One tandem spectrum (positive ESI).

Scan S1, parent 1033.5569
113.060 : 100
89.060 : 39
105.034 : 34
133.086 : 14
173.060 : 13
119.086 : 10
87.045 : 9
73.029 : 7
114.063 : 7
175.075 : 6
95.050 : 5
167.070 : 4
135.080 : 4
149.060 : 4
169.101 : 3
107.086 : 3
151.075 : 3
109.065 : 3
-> By mass alone: 89.060 C4H9O2+, 87.045 C4H7O2+, 73.029 C3H5O2+. Commonly read as 89.060 (polyethylene glycol unit), though other structures fit. RT 24.4 min.

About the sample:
Species: Theonella swinhoei
Mass spectrometer: Q Exactive
Strain: yellow chemotype
Dataset: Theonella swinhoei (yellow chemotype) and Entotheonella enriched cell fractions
